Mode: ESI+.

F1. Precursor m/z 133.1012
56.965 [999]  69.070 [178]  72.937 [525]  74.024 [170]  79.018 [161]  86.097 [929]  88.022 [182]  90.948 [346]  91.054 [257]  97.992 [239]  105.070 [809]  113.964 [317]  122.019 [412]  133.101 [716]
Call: Mass differences fit C2H4 to 105.070, C3H6 to 91.054. By mass alone: 105.070 C8H9+, 91.054 C7H7+, 69.070 C5H9+. No confident formula. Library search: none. Retention time: 1.4 min.

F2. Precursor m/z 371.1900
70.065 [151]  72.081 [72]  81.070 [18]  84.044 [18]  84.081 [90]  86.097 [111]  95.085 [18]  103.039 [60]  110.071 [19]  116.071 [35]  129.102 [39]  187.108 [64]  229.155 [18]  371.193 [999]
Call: By mass alone: 116.071 C5H10NO2+, 103.039 C4H7O3+, 95.085 C7H11+, 86.097 C5H12N+, 84.081 C5H10N+, 84.044 C4H6NO+, 81.070 C6H9+, 72.081 C4H10N+, 70.065 C4H8N+. No confident formula. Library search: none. Retention time: 1.4 min.

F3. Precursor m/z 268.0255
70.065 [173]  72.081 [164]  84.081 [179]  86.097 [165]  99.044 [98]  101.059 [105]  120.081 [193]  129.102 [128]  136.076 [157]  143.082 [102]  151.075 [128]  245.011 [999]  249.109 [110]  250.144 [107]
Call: No confident formula. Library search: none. Retention time: 1.4 min.

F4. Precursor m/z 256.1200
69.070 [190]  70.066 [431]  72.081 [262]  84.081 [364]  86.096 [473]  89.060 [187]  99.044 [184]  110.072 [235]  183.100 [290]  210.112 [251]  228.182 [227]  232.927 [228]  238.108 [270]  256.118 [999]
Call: By mass alone: 89.060 C4H9O2+, 86.096 C5H12N+, 84.081 C5H10N+, 72.081 C4H10N+, 70.066 C4H8N+, 69.070 C5H9+. No confident formula. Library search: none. Retention time: 1.5 min.

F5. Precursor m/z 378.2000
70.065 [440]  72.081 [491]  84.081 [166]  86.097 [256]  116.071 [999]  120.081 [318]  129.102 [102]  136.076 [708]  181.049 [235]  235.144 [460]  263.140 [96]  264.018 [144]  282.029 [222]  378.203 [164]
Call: Tentatively Val-Tyr-Pro, CC(C)C(N)C(=O)NC(Cc1ccc(O)cc1)C(=O)N1CCCC1C(=O)O or a related isomer (C19H27N3O5, [M+H]+). Likely class: Carboxylic acids and derivatives. Retention time: 1.6 min.
Structure candidates for C19H27N3O5 [M+H]+, most likely first: Val-Tyr-Pro, CC(C)C(N)C(=O)NC(Cc1ccc(O)cc1)C(=O)N1CCCC1C(=O)O: 25% | Tyr-Val-Pro, CC(C)C(NC(=O)C(N)Cc1ccc(O)cc1)C(=O)N1CCCC1C(=O)O: 21% | none of these: 54%
Peak assignments: 378.203 C19H28N3O5+ precursor | 263.140 C14H19N2O3+ loss of C5H9NO2 | 235.144 C13H19N2O2+ loss of C6H9NO3 | 181.049 C9H9O4+ loss of C10H19N3O | 136.076 C8H10NO+ | 129.102 C6H13N2O+ | 120.081 C8H10N+ | 116.071 C5H10NO2+ | 86.097 C5H12N+ | 84.081 C5H10N+ | 72.081 C4H10N+ | 70.065 C4H8N+

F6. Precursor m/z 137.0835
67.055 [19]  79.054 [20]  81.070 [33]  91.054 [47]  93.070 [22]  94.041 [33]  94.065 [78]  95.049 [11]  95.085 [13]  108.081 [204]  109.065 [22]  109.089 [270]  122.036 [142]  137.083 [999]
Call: Mass differences fit CO to 109.089. By mass alone: 108.081 C7H10N+, 94.065 C6H8N+, 93.070 C7H9+, 91.054 C7H7+, 81.070 C6H9+, 79.054 C6H7+, 67.055 C5H7+. No confident formula. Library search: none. Retention time: 1.6 min.

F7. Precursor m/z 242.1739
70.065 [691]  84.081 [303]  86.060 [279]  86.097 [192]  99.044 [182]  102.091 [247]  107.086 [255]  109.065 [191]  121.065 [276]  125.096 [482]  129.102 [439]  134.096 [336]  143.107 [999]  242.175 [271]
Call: Best ion formula, uncertain: C13H24NO3+. Retention time: 1.6 min.
Peak assignments: 242.175 C13H24NO3+ precursor | 143.107 C8H15O2+ loss of C5H9NO | 125.096 C8H13O+ loss of C5H11NO2 | 121.065 C8H9O+ loss of C5H15NO2 | 109.065 C7H9O+ loss of C6H15NO2 | 107.086 C8H11+ loss of C5H13NO3 | 102.091 C5H12NO+ loss of C8H12O2 | 99.044 C5H7O2+ loss of C8H17NO | 86.097 C5H12N+ loss of C8H12O3 | 86.060 C4H8NO+ loss of C9H16O2 | 84.081 C5H10N+ loss of C8H14O3 | 70.065 C4H8N+ loss of C9H16O3

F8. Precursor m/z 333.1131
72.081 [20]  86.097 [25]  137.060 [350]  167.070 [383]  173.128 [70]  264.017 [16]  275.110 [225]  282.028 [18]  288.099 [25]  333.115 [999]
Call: By mass alone: 86.097 C5H12N+, 72.081 C4H10N+. No confident formula. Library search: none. Retention time: 1.7 min.

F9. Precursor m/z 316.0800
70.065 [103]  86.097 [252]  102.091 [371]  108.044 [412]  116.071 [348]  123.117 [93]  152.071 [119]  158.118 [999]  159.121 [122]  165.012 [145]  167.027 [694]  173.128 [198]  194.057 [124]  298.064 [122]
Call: By mass alone: 116.071 C5H10NO2+, 86.097 C5H12N+, 70.065 C4H8N+. No confident formula. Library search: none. Retention time: 1.8 min.

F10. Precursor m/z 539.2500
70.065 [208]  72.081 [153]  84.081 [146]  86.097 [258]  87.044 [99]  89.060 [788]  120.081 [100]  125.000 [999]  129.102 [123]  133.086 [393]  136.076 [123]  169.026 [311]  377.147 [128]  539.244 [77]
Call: By mass alone: 120.081 C8H10N+, 89.060 C4H9O2+, 87.044 C4H7O2+, 86.097 C5H12N+, 84.081 C5H10N+, 72.081 C4H10N+, 70.065 C4H8N+. No confident formula. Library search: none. Retention time: 1.9 min.

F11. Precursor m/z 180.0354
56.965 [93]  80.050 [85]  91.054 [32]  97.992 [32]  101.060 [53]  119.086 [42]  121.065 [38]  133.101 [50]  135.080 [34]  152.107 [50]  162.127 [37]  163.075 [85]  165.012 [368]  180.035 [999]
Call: No confident formula. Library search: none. Retention time: 2.0 min.

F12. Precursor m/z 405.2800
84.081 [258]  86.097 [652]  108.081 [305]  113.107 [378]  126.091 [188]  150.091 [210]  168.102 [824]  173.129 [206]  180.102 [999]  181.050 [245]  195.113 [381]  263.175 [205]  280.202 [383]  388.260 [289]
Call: By mass alone: 113.107 C6H13N2+, 108.081 C7H10N+, 86.097 C5H12N+, 84.081 C5H10N+. No confident formula. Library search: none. Retention time: 2.3 min.

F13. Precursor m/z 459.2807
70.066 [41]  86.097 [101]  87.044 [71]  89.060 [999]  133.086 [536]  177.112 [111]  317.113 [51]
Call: By mass alone: 89.060 C4H9O2+, 87.044 C4H7O2+, 86.097 C5H12N+. No confident formula. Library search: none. Retention time: 2.4 min.

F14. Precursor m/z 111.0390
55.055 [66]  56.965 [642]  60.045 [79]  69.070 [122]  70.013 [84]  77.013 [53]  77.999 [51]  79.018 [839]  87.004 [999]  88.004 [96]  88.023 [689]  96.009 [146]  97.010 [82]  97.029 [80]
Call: By mass alone: 60.045 C2H6NO+. No confident formula. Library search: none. Retention time: 2.5 min.

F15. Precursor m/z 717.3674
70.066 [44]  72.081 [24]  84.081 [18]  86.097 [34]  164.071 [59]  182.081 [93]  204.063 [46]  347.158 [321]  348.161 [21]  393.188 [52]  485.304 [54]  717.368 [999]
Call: By mass alone: 86.097 C5H12N+, 84.081 C5H10N+, 72.081 C4H10N+, 70.066 C4H8N+. No confident formula. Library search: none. Retention time: 2.6 min.

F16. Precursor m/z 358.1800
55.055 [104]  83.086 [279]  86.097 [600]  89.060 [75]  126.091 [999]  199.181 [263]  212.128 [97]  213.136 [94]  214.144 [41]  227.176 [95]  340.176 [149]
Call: By mass alone: 89.060 C4H9O2+, 86.097 C5H12N+, 83.086 C6H11+, 55.055 C4H7+. Candidate ion formulas, none certain: C16H28N3O4S+ 0.09. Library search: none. Retention time: 2.7 min.

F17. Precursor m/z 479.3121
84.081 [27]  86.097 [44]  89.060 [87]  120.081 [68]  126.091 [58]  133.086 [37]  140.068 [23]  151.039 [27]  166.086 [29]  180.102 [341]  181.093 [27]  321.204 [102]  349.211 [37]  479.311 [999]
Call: Best ion formula, uncertain: C24H44N2NaO6+. This ion alone may not settle the call. Retention time: 2.9 min.
Peak assignments: 479.311 C24H44N2NaO6+ precursor | 349.211 C17H30N2NaO4+ loss of C7H14O2 | 180.102 C10H14NO2+ | 166.086 C9H12NO2+ | 151.039 C8H7O3+ | 140.068 C5H11NNaO2+ | 126.091 C7H12NO+ | 120.081 C8H10N+ | 86.097 C5H12N+ | 84.081 C5H10N+

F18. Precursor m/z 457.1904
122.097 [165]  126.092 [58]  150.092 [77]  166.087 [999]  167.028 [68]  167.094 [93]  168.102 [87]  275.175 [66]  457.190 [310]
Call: By mass alone: 122.097 C8H12N+. Candidate ion formulas, none certain: C23H29N4O4S+ 0.42. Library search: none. Retention time: 3.0 min.

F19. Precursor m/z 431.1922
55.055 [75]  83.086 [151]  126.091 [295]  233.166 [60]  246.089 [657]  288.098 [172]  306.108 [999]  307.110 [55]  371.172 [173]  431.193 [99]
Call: C21H27N4O6+; most likely C21H26N4O6 as [M+H]+. No structure assigned. Retention time: 3.1 min.
Peak assignments: 431.193 C21H27N4O6+ precursor | 371.172 C19H23N4O4+ loss of C2H4O2 | 306.108 C14H16N3O5+ loss of C7H11NO | 288.098 C14H14N3O4+ loss of C7H13NO2 | 246.089 C14H14O4+• | 233.166 C14H21N2O+ loss of C7H6N2O5 | 126.091 C7H12NO+ | 83.086 C6H11+ | 55.055 C4H7+

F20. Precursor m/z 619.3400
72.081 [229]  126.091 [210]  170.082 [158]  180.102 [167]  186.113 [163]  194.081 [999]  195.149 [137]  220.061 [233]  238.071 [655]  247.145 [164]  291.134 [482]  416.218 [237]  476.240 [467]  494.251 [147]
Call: By mass alone: 72.081 C4H10N+. No confident formula. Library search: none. Retention time: 3.2 min.

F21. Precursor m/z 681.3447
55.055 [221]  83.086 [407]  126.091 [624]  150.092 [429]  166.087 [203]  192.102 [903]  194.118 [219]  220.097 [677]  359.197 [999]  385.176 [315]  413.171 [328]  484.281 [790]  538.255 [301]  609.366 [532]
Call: By mass alone: 83.086 C6H11+, 55.055 C4H7+. No confident formula. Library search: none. Retention time: 3.3 min.

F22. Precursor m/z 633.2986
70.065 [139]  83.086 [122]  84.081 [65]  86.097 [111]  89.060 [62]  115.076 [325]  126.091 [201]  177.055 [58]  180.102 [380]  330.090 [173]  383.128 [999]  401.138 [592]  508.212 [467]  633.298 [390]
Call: By mass alone: 89.060 C4H9O2+, 86.097 C5H12N+, 84.081 C5H10N+, 83.086 C6H11+, 70.065 C4H8N+. No confident formula. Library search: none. Retention time: 3.3 min.

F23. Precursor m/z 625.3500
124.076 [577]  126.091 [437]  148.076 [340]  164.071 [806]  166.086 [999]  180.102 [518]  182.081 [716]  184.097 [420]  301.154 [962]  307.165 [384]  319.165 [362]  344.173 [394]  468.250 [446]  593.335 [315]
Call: No confident formula. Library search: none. Retention time: 3.4 min.

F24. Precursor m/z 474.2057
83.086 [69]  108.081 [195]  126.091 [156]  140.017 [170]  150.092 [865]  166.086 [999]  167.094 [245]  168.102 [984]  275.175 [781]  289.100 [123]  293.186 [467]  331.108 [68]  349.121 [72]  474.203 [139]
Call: By mass alone: 108.081 C7H10N+, 83.086 C6H11+. Candidate ion formulas, none certain: C24H32N3O5S+ 0.22. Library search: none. Retention time: 3.5 min.

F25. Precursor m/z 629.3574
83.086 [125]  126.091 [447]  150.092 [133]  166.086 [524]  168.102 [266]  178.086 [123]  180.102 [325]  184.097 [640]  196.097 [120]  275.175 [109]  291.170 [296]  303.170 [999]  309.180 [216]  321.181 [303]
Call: Best ion formula, uncertain: C33H49N4O8+. Retention time: 3.5 min.
Peak assignments: 321.181 C17H25N2O4+ | 309.180 C16H25N2O4+ | 303.170 C17H23N2O3+ | 291.170 C16H23N2O3+ | 275.175 C16H23N2O2+ | 196.097 C10H14NO3+ | 184.097 C9H14NO3+ | 180.102 C10H14NO2+ | 178.086 C10H12NO2+ | 168.102 C9H14NO2+ | 166.086 C9H12NO2+ | 150.092 C9H12NO+ | 126.091 C7H12NO+ | 83.086 C6H11+

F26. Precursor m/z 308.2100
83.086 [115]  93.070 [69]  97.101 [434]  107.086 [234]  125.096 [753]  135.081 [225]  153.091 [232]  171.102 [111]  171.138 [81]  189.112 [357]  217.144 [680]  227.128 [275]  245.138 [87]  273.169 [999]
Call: By mass alone: 107.086 C8H11+, 97.101 C7H13+, 93.070 C7H9+, 83.086 C6H11+. No confident formula. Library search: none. Retention time: 3.6 min.

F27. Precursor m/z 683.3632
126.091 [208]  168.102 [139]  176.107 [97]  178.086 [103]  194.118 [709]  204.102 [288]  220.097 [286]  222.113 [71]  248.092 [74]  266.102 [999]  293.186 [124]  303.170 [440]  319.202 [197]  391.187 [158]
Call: No confident formula. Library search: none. Retention time: 3.7 min.

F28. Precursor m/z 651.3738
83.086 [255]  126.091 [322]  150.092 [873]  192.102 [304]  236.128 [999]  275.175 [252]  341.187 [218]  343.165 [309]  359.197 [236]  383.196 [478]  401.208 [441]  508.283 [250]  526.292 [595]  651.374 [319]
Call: By mass alone: 83.086 C6H11+. No confident formula. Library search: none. Retention time: 3.7 min.

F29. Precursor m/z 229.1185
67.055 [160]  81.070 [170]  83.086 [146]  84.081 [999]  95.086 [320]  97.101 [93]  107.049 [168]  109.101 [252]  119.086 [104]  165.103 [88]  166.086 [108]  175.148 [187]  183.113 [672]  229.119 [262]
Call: C10H17N2O4+; most likely C10H16N2O4 as [M+H]+. No structure assigned. Retention time: 4.1 min.
Peak assignments: 229.119 C10H17N2O4+ precursor | 183.113 C9H15N2O2+ loss of CH2O2 | 166.086 C9H12NO2+ loss of CH5NO2 | 165.103 C9H13N2O+ loss of CH2O2 + H2O | 119.086 C9H11+ loss of CH6N2O4 | 109.101 C8H13+ loss of C2H4N2O4 | 107.049 C7H7O+ loss of C3H10N2O3 | 97.101 C7H13+ loss of C3H4N2O4 | 95.086 C7H11+ loss of C3H6N2O4 | 84.081 C5H10N+ loss of C5H7NO4 | 83.086 C6H11+ loss of C4H6N2O4 | 81.070 C6H9+ loss of C4H8N2O4 | 67.055 C5H7+ loss of C5H10N2O4

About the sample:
Organism: Homo sapiens
Instrument: Q Exactive
Study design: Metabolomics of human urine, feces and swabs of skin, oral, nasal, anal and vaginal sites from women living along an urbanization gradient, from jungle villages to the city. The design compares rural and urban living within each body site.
Method: C18 positive ESI, Q Exactive
Extract: ethanol-water (9:1)
Clinical group: healthy
Material: feces
Project: Amerindians UrbanizationGradient
Repository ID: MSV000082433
